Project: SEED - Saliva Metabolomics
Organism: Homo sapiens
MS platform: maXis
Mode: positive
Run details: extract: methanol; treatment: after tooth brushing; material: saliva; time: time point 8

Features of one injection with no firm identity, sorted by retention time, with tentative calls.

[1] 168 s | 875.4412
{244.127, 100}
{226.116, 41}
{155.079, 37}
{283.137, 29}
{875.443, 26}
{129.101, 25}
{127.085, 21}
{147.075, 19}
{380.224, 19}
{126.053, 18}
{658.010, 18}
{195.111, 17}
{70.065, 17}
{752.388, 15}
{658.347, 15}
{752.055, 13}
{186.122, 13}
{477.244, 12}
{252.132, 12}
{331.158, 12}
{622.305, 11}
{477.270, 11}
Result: By mass alone: 147.075 C5H11N2O3+, 70.065 C4H8N+. Possible markers: 70.065 (proline immonium).

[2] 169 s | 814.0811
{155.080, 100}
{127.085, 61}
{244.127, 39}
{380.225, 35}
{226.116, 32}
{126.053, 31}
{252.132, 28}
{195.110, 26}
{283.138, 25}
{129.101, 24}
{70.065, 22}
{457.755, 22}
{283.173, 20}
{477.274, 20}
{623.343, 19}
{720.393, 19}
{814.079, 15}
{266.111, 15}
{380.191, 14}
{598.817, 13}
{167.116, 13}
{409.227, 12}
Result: By mass alone: 70.065 C4H8N+. Possible markers: 70.065 (proline immonium).

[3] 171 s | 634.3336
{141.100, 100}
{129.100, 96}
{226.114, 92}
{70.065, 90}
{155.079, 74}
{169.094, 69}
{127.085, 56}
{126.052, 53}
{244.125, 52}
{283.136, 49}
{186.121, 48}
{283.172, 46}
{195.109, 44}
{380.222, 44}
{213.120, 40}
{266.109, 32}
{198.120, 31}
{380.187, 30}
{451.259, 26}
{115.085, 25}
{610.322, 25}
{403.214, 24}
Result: By mass alone: 115.085 C5H11N2O+, 70.065 C4H8N+. Possible markers: 70.065 (proline immonium).

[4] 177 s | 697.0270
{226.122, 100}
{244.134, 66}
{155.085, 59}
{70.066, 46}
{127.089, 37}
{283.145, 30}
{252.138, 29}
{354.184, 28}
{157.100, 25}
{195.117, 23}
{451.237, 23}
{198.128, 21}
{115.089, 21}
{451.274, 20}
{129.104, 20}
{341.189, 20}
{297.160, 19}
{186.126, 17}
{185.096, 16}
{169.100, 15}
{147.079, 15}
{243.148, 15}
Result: By mass alone: 129.104 C6H13N2O+, 70.066 C4H8N+. Possible markers: 70.066 (proline immonium).

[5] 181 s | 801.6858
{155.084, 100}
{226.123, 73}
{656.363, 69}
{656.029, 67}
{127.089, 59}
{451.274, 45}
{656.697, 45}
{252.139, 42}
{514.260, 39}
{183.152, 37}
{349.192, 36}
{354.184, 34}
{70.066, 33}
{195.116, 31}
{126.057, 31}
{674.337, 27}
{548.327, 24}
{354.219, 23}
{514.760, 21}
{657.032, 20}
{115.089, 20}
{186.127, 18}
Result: By mass alone: 70.066 C4H8N+. Possible markers: 70.066 (proline immonium).

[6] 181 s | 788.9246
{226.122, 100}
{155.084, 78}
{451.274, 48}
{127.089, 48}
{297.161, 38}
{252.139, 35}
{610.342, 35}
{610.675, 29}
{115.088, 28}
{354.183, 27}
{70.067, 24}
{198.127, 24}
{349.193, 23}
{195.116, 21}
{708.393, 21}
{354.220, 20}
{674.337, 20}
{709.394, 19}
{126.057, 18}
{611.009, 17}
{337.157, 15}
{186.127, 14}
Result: By mass alone: 115.088 C5H11N2O+, 70.067 C4H8N+. Possible markers: 70.067 (proline immonium).

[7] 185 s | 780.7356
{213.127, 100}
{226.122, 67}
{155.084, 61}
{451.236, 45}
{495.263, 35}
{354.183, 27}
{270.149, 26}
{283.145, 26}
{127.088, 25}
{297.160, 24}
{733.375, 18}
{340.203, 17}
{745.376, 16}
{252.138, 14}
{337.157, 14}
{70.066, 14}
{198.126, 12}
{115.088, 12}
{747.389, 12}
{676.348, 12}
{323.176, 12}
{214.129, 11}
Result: By mass alone: 115.088 C5H11N2O+, 70.066 C4H8N+.

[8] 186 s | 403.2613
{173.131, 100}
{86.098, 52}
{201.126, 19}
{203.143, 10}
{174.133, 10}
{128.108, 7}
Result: By mass alone: 86.098 C5H12N+. Possible markers: 86.098 (leucine or isoleucine immonium). Formula candidates: C20H39N2O4S+ 0.12.

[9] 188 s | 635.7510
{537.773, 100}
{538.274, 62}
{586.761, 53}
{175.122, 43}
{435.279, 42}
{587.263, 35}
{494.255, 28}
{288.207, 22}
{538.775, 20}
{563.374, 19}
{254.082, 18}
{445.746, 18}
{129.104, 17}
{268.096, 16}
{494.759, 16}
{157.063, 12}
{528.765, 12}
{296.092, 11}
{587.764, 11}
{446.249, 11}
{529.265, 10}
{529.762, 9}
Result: Precursor loses H3PO4 to 537.773. By mass alone: 129.104 C6H13N2O+.

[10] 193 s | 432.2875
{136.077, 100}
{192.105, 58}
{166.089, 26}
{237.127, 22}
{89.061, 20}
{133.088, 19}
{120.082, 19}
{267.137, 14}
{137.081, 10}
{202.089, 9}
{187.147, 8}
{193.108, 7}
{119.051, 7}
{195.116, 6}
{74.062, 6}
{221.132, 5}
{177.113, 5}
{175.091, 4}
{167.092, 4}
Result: By mass alone: 89.061 C4H9O2+, 74.062 C3H8NO+. Possible markers: 89.061 (polyethylene glycol unit).

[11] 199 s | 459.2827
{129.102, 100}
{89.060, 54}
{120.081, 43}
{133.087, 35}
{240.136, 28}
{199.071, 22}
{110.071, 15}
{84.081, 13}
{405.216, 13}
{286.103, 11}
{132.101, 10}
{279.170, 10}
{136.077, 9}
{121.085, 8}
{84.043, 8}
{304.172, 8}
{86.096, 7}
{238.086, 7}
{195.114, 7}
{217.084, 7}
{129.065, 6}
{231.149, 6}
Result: By mass alone: 89.060 C4H9O2+, 86.096 C5H12N+, 84.081 C5H10N+. Possible markers: 89.060 (polyethylene glycol unit).

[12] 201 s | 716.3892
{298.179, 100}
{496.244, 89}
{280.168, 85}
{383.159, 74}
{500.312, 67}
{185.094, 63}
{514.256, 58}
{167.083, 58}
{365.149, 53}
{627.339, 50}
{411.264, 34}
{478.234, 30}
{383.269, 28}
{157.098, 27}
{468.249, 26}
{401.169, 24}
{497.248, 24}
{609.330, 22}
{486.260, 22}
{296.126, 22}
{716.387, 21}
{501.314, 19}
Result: Likely formula C31H53N7O12 ([M+H]+, ion C31H54N7O12+). Estimated probability 0.82.
Peak assignments: 716.387 precursor | 627.339 C28H47N6O10+ (C3H7NO2 lost) | 185.094 C8H13N2O3+ | 167.083 C8H11N2O2+ | 157.098 C7H13N2O2+

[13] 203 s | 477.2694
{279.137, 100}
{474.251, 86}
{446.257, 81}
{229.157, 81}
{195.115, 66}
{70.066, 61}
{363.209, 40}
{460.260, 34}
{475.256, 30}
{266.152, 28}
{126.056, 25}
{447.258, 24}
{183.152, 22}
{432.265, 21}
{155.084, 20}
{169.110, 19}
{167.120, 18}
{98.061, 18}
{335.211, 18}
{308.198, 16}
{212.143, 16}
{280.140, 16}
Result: By mass alone: 167.120 C9H15N2O+, 70.066 C4H8N+. Possible markers: 70.066 (proline immonium).

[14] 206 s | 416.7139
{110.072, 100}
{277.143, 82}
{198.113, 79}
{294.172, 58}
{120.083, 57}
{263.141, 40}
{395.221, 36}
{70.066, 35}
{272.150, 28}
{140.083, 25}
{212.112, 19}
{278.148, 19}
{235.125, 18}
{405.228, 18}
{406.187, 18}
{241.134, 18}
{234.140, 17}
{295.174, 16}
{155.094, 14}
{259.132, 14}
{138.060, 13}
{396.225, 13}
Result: By mass alone: 70.066 C4H8N+. Possible markers: 70.066 (proline immonium).

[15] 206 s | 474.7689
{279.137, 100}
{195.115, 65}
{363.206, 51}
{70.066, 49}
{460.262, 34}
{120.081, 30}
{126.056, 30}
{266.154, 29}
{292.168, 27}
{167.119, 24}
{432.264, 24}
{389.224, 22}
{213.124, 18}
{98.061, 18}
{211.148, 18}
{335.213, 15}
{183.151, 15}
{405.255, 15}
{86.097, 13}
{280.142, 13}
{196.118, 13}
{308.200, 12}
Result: By mass alone: 86.097 C5H12N+, 70.066 C4H8N+. Possible markers: 70.066 (proline immonium).

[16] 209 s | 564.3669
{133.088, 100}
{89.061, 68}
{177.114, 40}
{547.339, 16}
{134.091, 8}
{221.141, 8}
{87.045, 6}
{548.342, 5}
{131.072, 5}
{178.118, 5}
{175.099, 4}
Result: Precursor loses NH3 to 547.339. By mass alone: 89.061 C4H9O2+, 87.045 C4H7O2+. Possible markers: 89.061 (polyethylene glycol unit). Formula candidates: C30H50N3O7+ 0.16.

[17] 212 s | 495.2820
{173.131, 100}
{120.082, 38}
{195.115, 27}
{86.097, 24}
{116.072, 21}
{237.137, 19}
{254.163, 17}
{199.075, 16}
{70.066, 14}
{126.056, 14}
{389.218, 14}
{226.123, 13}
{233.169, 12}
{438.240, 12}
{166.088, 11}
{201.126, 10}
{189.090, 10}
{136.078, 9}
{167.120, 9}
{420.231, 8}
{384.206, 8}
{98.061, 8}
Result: By mass alone: 116.072 C5H10NO2+, 86.097 C5H12N+, 70.066 C4H8N+. Possible markers: 86.097 (leucine or isoleucine immonium).

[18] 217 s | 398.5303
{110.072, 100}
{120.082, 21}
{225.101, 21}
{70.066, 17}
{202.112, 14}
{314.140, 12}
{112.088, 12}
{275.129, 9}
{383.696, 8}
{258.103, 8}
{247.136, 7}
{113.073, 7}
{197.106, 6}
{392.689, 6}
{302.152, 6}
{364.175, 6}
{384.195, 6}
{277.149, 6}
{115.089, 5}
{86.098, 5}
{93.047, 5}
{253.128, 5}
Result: By mass alone: 113.073 C5H9N2O+, 86.098 C5H12N+, 70.066 C4H8N+. Possible markers: 70.066 (proline immonium).

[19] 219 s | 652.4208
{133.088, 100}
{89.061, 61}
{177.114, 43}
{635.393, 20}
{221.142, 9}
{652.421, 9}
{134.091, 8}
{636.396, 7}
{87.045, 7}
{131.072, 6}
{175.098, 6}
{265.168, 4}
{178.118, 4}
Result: Precursor loses NH3 to 635.393. By mass alone: 89.061 C4H9O2+, 87.045 C4H7O2+. Possible markers: 89.061 (polyethylene glycol unit).

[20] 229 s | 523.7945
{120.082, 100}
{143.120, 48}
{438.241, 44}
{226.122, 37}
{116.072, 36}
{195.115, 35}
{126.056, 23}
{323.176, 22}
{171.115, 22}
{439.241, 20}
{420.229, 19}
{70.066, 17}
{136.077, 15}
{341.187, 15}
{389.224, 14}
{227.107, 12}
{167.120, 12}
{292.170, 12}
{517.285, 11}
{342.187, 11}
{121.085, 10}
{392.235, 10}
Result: By mass alone: 167.120 C9H15N2O+, 143.120 C7H15N2O+, 116.072 C5H10NO2+, 70.066 C4H8N+. Possible markers: 70.066 (proline immonium).

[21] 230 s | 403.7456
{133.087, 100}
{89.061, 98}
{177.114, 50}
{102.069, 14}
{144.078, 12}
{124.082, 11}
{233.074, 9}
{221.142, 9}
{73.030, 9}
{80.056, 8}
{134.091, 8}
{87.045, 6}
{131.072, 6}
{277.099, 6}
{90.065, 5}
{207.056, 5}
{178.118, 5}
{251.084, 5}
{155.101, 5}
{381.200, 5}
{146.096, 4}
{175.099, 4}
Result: By mass alone: 89.061 C4H9O2+, 87.045 C4H7O2+, 73.030 C3H5O2+. Possible markers: 89.061 (polyethylene glycol unit).

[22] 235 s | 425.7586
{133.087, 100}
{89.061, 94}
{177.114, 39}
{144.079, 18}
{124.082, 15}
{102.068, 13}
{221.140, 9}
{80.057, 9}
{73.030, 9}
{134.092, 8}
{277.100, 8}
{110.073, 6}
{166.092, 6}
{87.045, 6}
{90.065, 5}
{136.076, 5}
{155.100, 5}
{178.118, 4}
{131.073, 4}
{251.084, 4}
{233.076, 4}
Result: By mass alone: 89.061 C4H9O2+, 87.045 C4H7O2+, 73.030 C3H5O2+. Possible markers: 89.061 (polyethylene glycol unit).
